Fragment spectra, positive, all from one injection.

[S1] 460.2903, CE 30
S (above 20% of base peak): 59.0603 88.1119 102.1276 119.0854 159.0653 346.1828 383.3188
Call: Ranked ion formulas (unconfirmed): C23H42NO8+, score 0.74. Under C23H42NO8+: main product ions: 159.0653 C7H11O4+, 119.0854 C9H11+. The spectrum may be mixed. Elutes at 14.6 min.

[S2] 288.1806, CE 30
S (above 20% of base peak): 88.0757 [C4H10NO+] 106.0860 [C4H12NO2+ loss of C10H14O3]
M (5-20%): 113.0591 [C6H9O2+ loss of C8H17NO3] 165.1664 227.2013
Call: Composition C14H26NO5+; not identified further. A better scan would help confirm this. The spectrum may be mixed. Elutes at 14.6 min.

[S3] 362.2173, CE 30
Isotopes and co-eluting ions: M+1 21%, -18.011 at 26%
S (above 20% of base peak): 88.1119 97.0648 [C6H9O+] 99.0442 [C5H7O2+] 113.0595 [C6H9O2+] 329.1180
Call: Best ion formula, uncertain: C17H32NO7+. Elutes at 14.6 min.

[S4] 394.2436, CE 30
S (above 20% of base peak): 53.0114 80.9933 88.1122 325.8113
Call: Best ion formula, uncertain: C18H36NO8+. This ion alone may not settle the call. Some main peaks are unassigned, so the spectrum may be mixed. The spectrum may be mixed. Elutes at 14.6 min.

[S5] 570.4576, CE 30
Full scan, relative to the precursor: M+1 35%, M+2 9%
S (above 20% of base peak): 89.0596 [C4H9O2+] 133.0858 [C6H13O3+] 177.1120 [C8H17O4+]
M (5-20%): 121.9165 414.9500
Call: Likely formula C29H60O9 ([M+NH4]+, ion C29H64NO9+). A better scan would help confirm this. Elutes at 14.6 min.
Structure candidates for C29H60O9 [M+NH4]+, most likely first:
- 30% CCCCCCCCCCCCCOCCOCCOCCOCCOCCOCCOCCOCCO
- 4% CCCCCCCCCCCC(C)OCCOCCOCCOCCOCCOCCOCCOCCO
- 3% CC(C)CCCCCCCCCCOCCOCCOCCOCCOCCOCCOCCOCCO
- 63% other

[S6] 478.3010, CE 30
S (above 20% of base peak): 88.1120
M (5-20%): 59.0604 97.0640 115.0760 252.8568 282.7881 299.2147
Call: Fragments with one fitting formula: 88.1120 C5H14N+, 59.0604 C2H7N2+. The spectrum may be mixed. Elutes at 14.6 min.

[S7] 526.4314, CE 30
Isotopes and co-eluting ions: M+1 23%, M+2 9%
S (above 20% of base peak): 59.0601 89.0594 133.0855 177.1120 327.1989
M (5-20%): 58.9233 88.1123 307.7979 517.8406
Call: Likely formula C27H56O8 ([M+NH4]+, ion C27H60NO8+). Class: Organooxygen compounds. Elutes at 14.6 min.
Structure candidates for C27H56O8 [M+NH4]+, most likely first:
- 26% CCCCCCCCCCCCCOCCOCCOCCOCCOCCOCCOCCO
- 6% CCCCCCCCCCCC(C)OCCOCCOCCOCCOCCOCCOCCO (in silico)
- 68% other

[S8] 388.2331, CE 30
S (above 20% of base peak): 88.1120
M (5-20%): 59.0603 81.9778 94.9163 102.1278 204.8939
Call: Fragments with one fitting formula: 102.1278 C6H16N+, 88.1120 C5H14N+, 59.0603 C2H7N2+. The spectrum may be mixed. Elutes at 14.6 min.

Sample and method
Organism or sample type: Caenorhabditis elegans
MS platform: Thermo Orbitrap ID-X Tribrid
Method: positive mode lipidomics, C18
Medium: NGM plates with OP50, 51 mM NaCl
Genotype: osm-8(dr170) mutant
Time: day 1 adult
Material: whole worms (day 1 adults)
Sample: sample source: C.Elegans tissue
Study: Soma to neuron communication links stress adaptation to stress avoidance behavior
